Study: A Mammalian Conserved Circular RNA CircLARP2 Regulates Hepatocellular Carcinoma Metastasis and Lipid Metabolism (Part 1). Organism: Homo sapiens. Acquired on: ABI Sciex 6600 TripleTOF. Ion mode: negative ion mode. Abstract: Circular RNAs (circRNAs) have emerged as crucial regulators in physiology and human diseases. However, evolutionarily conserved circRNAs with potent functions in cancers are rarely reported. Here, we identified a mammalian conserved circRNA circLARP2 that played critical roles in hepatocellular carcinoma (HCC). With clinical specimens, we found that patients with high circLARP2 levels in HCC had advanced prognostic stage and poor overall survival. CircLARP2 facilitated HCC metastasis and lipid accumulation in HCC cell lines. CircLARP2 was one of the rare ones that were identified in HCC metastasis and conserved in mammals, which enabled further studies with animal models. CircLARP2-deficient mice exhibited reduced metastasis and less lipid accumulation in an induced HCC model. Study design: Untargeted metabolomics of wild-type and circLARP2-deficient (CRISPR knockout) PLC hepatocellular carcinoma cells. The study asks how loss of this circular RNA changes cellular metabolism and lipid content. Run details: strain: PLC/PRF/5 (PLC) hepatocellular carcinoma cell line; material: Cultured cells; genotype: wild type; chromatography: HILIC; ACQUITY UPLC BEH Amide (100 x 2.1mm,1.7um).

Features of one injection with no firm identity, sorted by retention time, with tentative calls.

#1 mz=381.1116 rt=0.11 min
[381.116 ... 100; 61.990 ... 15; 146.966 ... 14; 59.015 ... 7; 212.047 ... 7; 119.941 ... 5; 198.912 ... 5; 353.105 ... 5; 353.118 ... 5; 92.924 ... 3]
Neutral losses: CO to 353.118. By mass alone: 59.015 C2H3O2-. No formula scored well. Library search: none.

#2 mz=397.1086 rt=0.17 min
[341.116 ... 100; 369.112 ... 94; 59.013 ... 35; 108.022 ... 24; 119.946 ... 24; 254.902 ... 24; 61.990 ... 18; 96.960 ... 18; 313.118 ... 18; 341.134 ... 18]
Neutral losses: CO to 369.112. By mass alone: 59.013 C2H3O2-. Tentative formulas, best first: C17H21N2O7S- 0.15. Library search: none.

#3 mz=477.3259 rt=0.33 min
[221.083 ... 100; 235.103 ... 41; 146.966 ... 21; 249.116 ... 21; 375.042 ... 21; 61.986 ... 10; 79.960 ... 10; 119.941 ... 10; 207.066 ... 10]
Best ion formula, uncertain: C28H45O6-. A better scan would help confirm this. Much of the strong signal is not assigned to this ion.

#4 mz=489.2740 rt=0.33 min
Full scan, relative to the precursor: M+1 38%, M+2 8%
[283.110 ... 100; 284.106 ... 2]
Ion C28H42O5P-, likely [M-H]- of C28H43O5P; structure open. A better scan would help confirm this.
Peak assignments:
- 283.110 = C14H20O4P-

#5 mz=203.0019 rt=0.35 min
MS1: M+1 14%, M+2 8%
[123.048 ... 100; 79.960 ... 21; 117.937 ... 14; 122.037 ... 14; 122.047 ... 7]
The ion is C7H7O5S-. A better scan would help confirm this. Much of the strong signal is not assigned to this ion.

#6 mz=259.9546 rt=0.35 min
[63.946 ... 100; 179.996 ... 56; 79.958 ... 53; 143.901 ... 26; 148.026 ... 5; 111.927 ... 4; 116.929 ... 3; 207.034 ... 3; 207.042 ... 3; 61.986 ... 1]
Reads as inorganic or metal-containing ion.

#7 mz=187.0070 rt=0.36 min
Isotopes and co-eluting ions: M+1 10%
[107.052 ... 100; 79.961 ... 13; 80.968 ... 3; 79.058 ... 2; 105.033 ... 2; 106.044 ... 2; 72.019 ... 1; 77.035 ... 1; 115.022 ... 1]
The ion is C7H7O4S-. A better scan would help confirm this. Much of the strong signal is not assigned to this ion.

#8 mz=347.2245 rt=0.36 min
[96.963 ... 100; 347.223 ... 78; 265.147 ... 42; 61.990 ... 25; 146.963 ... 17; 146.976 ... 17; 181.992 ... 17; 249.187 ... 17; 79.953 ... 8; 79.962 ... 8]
Best ion formula, uncertain: C21H31O4-. Another ion of the same compound would help confirm this. Much of the strong signal is not assigned to this ion.

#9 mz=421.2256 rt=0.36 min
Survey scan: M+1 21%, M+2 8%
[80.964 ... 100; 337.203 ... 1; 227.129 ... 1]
Best ion formula, uncertain: C20H37O7S-. Class: Fatty Acyls.
Chance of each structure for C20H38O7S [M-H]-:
- Docusate, CCCCC(CC)COC(=O)CC(C(=O)OCC(CC)CCCC)S(=O)(=O)O: 0.21
- 1,4-dioctoxy-1,4-dioxobutane-2-sulfonic acid, CCCCCCCCOC(=O)CC(C(=O)OCCCCCCCC)S(=O)(=O)O: 0.05
- other: 0.74
Peak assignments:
- 80.964 = HO3S-

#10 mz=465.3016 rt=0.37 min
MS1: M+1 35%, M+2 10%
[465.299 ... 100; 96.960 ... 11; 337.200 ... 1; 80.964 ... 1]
[M-H]- of C27H46O4S; a weak lead is cholesterol sulfate, CC(C)CCCC(C)C1CCC2C3CC=C4CC(OS(=O)(=O)O)CCC4(C)C3CCC12C or something close to it.
Chance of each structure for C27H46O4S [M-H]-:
- cholesterol sulfate, CC(C)CCCC(C)C1CCC2C3CC=C4CC(OS(=O)(=O)O)CCC4(C)C3CCC12C: 0.41
- other: 0.59
Peak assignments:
- 465.299 = C27H45O4S- precursor
- 96.960 = HO4S-
- 80.964 = HO3S-

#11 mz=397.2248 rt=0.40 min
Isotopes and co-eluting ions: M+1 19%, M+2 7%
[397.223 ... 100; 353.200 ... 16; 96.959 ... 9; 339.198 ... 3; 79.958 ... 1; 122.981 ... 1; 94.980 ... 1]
[M+CH3COO]- of C16H34O5S; a weak lead is 2-tetradecoxyethyl hydrogen sulfate, CCCCCCCCCCCCCCOCCOS(=O)(=O)O or something close to it. Another ion of the same compound would help confirm this.
Peak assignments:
- 397.223 = C18H37O7S- precursor
- 353.200 = C16H33O6S- (loss of C2H4O)
- 96.959 = HO4S-

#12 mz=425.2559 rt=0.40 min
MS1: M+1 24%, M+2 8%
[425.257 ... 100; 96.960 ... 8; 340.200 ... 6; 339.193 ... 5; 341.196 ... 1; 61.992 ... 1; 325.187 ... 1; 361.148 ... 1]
The ion is C20H41O7S-. A better scan would help confirm this.

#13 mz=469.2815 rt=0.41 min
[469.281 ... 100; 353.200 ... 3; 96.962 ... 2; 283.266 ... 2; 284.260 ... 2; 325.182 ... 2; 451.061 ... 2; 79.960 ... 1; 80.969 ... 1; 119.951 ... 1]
No formula scored well. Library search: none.

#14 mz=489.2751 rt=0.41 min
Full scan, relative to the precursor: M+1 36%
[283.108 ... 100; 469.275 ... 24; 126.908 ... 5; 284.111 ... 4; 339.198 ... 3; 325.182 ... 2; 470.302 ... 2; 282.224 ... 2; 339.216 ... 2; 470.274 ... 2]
Ion C28H42O5P-, likely [M-H]- of C28H43O5P; structure open. A better scan would help confirm this.
Peak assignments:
- 283.108 = C14H20O4P-

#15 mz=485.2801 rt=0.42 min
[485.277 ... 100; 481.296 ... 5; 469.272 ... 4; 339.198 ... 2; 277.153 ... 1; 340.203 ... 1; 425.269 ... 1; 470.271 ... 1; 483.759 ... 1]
Best ion formula, uncertain: C22H45O9S-. Another ion of the same compound would help confirm this.

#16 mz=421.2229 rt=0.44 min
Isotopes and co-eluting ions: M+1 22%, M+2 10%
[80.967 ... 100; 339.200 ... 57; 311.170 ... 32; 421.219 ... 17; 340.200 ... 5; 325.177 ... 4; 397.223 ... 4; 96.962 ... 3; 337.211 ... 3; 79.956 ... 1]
Tentatively Docusate, CCCCC(CC)COC(=O)CC(C(=O)OCC(CC)CCCC)S(=O)(=O)O (C20H38O7S, [M-H]-). Class: Fatty Acyls. A better scan would help confirm this.
Chance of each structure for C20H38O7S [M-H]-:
- Docusate, CCCCC(CC)COC(=O)CC(C(=O)OCC(CC)CCCC)S(=O)(=O)O: 0.57
- 1,4-dioctoxy-1,4-dioxobutane-2-sulfonic acid, CCCCCCCCOC(=O)CC(C(=O)OCCCCCCCC)S(=O)(=O)O: 0.05
- 1,4-di(octan-3-yloxy)-1,4-dioxobutane-2-sulfonic acid, CCCCCC(CC)OC(=O)CC(C(=O)OC(CC)CCCCC)S(=O)(=O)O: 0.03
- other: 0.35
Peak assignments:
- 339.200 = C19H31O3S- (loss of CH6O4)
- 311.170 = C17H27O3S- (loss of C3H10O4)
- 80.967 = HO3S-

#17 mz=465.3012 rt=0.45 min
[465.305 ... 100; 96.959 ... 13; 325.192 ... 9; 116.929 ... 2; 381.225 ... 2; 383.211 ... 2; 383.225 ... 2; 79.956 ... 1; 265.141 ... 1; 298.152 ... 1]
[M-H]- of C27H46O4S; a weak lead is cholesterol sulfate, CC(C)CCCC(C)C1CCC2C3CC=C4CC(OS(=O)(=O)O)CCC4(C)C3CCC12C or something close to it.
Chance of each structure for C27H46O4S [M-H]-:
- cholesterol sulfate, CC(C)CCCC(C)C1CCC2C3CC=C4CC(OS(=O)(=O)O)CCC4(C)C3CCC12C: 0.39
- other: 0.61
Peak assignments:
- 465.305 = C27H45O4S- precursor
- 383.225 = C21H35O4S- (loss of C6H10)
- 381.225 = C25H33OS- (loss of C2H12O3)
- 96.959 = HO4S-

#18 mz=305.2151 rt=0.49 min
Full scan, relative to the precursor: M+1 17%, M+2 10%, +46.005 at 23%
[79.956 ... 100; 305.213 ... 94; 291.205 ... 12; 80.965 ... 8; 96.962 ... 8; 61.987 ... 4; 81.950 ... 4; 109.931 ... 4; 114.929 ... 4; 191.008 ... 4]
[M-H]- of C16H34O3S; a weak lead is 1-Hexadecanesulfonic acid, CCCCCCCCCCCCCCCCS(=O)(=O)O or something close to it.
Chance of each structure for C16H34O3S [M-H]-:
- 1-Hexadecanesulfonic acid, CCCCCCCCCCCCCCCCS(=O)(=O)O: 0.58
- hexadecane-5-sulfonic acid, CCCCCCCCCCCC(CCCC)S(=O)(=O)O: 0.05
- hexadecane-2-sulfonic acid, CCCCCCCCCCCCCCC(C)S(=O)(=O)O: 0.04
- hexadecane-6-sulfonic acid, CCCCCCCCCCC(CCCCC)S(=O)(=O)O: 0.03
- other: 0.30
Peak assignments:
- 305.213 = C16H33O3S- precursor
- 80.965 = HO3S-

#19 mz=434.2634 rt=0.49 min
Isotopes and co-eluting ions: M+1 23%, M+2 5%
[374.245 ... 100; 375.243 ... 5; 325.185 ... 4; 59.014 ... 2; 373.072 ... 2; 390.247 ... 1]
Ion C23H36N3O5-, likely [M+CH3COO]- of C21H33N3O3; structure open.
Chance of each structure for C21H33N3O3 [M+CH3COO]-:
- CC(C)(C)C(=O)Nc1cc(NC(=O)C(C)(C)C)cc(NC(=O)C(C)(C)C)c1: 0.49
- N-[3,5-bis(3-methylbutanoylamino)phenyl]-3-methylbutanamide, CC(C)CC(=O)Nc1cc(NC(=O)CC(C)C)cc(NC(=O)CC(C)C)c1: 0.04
- other: 0.47
Peak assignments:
- 374.245 = C21H32N3O3- (loss of C2H4O2)

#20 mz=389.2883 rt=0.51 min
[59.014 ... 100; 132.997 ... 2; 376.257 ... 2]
Best ion formula, uncertain: C21H41O6-. A better scan would help confirm this.
Peak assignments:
- 59.014 = C2H3O2-

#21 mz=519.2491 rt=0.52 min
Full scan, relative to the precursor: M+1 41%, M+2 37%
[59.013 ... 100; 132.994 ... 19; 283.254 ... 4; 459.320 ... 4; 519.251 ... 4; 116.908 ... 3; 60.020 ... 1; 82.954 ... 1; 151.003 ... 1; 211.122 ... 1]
By mass alone: 59.013 C2H3O2-. Tentative formulas, best first: C24H40ClN2O8- 0.17. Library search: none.

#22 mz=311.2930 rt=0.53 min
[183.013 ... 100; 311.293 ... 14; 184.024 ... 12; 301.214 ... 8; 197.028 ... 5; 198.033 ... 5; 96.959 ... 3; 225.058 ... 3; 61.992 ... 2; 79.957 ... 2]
Best ion formula, uncertain: C20H39O2-. The spectrum may be mixed.

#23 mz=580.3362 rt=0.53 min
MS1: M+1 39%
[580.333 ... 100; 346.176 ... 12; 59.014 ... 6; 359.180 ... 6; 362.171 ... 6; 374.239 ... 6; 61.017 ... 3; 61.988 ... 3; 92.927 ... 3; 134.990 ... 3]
By mass alone: 59.014 C2H3O2-. No formula scored well. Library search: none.

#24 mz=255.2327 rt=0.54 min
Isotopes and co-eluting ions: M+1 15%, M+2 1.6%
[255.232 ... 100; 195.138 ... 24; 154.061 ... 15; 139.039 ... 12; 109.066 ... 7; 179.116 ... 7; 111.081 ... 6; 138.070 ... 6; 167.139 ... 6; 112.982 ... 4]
The ion is C16H31O2-. A better scan would help confirm this.

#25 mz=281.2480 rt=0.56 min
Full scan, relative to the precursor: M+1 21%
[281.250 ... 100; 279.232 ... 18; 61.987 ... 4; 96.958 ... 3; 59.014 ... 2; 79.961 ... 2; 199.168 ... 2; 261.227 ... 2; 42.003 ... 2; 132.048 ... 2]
Best ion formula, uncertain: C18H33O2-. This spectrum alone may not be enough to confirm it.

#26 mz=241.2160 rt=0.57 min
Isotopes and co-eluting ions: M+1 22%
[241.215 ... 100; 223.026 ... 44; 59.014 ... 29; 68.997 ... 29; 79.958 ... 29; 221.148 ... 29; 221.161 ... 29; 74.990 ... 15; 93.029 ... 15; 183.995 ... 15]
Best ion formula, uncertain: C15H29O2-. A better scan would help confirm this. Much of the strong signal is not assigned to this ion.

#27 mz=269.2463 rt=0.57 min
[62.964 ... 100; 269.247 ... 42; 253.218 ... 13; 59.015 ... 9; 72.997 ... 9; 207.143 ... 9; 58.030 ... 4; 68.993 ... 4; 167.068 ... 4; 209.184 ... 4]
Best ion formula, uncertain: C17H33O2-. A better scan would help confirm this. Much of the strong signal is not assigned to this ion.

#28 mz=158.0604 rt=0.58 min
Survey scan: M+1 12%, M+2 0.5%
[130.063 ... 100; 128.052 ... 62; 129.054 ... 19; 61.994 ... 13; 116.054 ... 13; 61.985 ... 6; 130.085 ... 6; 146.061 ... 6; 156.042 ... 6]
The ion is C10H8NO-. A better scan would help confirm this.

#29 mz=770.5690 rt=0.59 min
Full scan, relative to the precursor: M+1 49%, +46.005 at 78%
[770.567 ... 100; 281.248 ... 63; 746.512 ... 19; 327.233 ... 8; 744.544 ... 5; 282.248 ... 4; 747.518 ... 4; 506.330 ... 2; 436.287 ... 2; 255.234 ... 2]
Ion C43H81NO8P-, likely [M-H]- of C43H82NO8P; structure open.
Peak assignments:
- 770.567 = C43H81NO8P- precursor
- 281.248 = C18H33O2-

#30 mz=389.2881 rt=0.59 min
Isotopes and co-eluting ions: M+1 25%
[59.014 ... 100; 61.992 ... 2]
Best ion formula, uncertain: C21H41O6-.
Peak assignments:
- 59.014 = C2H3O2-

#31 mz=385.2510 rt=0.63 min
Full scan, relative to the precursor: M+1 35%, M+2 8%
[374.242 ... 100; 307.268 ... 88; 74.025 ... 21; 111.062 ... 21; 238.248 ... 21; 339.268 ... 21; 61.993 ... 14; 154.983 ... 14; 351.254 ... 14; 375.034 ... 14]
The ion is C20H37N2O3S-. A better scan would help confirm this. Much of the strong signal is not assigned to this ion.

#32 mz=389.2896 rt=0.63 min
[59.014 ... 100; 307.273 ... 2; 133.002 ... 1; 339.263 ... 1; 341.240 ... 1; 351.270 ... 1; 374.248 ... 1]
Best ion formula, uncertain: C21H41O6-.
Peak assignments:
- 59.014 = C2H3O2-

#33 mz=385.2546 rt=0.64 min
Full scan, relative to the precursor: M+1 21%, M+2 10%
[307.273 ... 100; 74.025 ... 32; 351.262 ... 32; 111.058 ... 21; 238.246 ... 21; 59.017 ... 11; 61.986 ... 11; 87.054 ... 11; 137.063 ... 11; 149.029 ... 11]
The ion is C20H37N2O3S-. Class: Carboxylic acids and derivatives. A better scan would help confirm this.
Peak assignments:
- 351.262 = C20H35N2O3- (loss of H2S)
- 307.273 = C19H35N2O- (loss of CH2O2S)
- 137.063 = C5H13O2S-
- 111.058 = C5H7N2O-
- 74.025 = C2H4NO2-

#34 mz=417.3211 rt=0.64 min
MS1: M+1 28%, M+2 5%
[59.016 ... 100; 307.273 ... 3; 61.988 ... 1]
The ion is C23H45O6-. A better scan would help confirm this. Much of the strong signal is not assigned to this ion.
